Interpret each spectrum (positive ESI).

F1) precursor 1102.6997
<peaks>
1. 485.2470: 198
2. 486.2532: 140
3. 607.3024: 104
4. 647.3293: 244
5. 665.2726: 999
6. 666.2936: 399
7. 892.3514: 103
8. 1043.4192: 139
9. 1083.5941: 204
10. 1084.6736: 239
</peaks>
[M+H]+ of C60H92N8O11; a weak lead is Aureobasidin A, CCC(C)C1NC(=O)C2CCCN2C(=O)C(Cc2ccccc2)N(C)C(=O)C(Cc2ccccc2)NC(=O)C(C(C)C)N(C)C(=O)C(C(C)CC)OC(=O)C(C(C)(C)O)N(C)C(=O)C(CC(C)C)NC(=O)C(C(C)C)N(C)C1=O or something close to it. The selected precursor is its M+1 isotope peak. (p = 0.52). tR 140 s. Energy setting: 35.

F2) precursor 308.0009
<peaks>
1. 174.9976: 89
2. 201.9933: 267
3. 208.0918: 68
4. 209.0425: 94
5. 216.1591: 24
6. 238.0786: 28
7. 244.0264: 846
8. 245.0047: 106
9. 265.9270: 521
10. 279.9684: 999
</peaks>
Likely inorganic or metal-containing ion. This scan alone may not settle the call. (p = 0.78). tR 143 s. Energy setting: 35.

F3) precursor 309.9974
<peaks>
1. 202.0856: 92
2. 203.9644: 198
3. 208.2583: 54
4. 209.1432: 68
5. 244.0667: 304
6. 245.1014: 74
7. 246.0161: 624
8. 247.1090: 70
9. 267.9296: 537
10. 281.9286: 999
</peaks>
Likely inorganic or metal-containing ion. This scan alone may not settle the call. (p = 0.78). tR 137 s. Energy setting: 35.

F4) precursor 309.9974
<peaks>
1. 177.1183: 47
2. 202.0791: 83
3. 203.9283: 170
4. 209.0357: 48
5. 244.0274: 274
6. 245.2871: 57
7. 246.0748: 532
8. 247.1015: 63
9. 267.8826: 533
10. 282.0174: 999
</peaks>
Likely inorganic or metal-containing ion. This scan alone may not settle the call. (p = 0.78). tR 144 s. Energy setting: 35.

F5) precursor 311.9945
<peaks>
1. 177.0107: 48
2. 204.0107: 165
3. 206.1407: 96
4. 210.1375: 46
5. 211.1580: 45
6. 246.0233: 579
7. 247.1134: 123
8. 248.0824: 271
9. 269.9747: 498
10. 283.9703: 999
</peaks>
Likely inorganic or metal-containing ion. This scan alone may not settle the call. (p = 0.78). tR 142 s. Energy setting: 35.

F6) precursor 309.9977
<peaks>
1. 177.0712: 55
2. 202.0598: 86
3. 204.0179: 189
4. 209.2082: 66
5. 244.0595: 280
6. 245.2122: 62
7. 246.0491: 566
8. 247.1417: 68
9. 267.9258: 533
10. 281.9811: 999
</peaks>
Likely inorganic or metal-containing ion. (p = 0.80). tR 143 s. Energy setting: 35.

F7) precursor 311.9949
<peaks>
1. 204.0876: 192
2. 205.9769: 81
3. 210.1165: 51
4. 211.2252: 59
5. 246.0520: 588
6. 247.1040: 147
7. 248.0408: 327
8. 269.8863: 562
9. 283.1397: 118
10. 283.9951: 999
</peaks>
Likely inorganic or metal-containing ion. This scan alone may not settle the call. (p = 0.78). tR 136 s. Energy setting: 35.

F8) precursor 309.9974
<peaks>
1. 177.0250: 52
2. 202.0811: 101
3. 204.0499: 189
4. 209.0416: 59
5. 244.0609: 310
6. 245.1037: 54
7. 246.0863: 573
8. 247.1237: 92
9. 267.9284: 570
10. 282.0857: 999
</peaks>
Likely inorganic or metal-containing ion. This scan alone may not settle the call. (p = 0.78). tR 141 s. Energy setting: 35.

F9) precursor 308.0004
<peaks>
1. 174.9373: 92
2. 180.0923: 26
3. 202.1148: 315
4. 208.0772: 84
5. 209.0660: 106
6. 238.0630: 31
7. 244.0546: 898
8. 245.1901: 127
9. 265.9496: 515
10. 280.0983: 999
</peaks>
Likely inorganic or metal-containing ion. This scan alone may not settle the call. (p = 0.78). tR 137 s. Energy setting: 35.

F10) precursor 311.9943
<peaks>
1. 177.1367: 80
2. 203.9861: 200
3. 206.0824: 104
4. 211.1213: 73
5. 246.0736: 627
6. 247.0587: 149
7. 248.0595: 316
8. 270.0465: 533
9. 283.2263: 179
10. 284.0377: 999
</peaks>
Likely inorganic or metal-containing ion. This scan alone may not settle the call. (p = 0.78). tR 145 s. Energy setting: 35.

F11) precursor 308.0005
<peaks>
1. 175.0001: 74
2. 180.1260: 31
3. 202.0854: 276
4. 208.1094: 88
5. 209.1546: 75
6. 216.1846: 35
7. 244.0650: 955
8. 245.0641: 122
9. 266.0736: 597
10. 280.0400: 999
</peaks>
Likely inorganic or metal-containing ion. This scan alone may not settle the call. (p = 0.78). tR 144 s. Energy setting: 35.

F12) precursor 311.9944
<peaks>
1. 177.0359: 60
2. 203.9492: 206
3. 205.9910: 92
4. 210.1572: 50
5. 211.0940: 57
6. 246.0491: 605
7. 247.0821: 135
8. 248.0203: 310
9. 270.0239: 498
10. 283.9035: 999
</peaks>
Likely inorganic or metal-containing ion. This scan alone may not settle the call. (p = 0.78). tR 138 s. Energy setting: 35.

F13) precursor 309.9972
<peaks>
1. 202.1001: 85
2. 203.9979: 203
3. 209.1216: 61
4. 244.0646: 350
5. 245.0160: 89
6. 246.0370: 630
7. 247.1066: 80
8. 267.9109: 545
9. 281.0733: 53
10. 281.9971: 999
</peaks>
Likely inorganic or metal-containing ion. This scan alone may not settle the call. (p = 0.78). tR 139 s. Energy setting: 35.

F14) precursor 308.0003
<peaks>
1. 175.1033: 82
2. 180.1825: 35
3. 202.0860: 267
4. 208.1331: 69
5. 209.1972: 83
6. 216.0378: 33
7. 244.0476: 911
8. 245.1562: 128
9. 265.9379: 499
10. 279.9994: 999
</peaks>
Likely inorganic or metal-containing ion. This scan alone may not settle the call. (p = 0.78). tR 138 s. Energy setting: 35.

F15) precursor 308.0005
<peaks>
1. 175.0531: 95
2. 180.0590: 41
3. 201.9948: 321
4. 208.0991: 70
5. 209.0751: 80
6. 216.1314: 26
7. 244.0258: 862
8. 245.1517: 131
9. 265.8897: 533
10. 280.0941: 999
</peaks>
Likely inorganic or metal-containing ion. This scan alone may not settle the call. (p = 0.78). tR 141 s. Energy setting: 35.

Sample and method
Study organism: Brassica oleracea var. capitata
Instrument: LTQ-FT (Thermo Fisher Scientific)
Run details: tissue: leaf; organism: Brassica oleracea var. capitata; cultivar: Teruyoshi
Study: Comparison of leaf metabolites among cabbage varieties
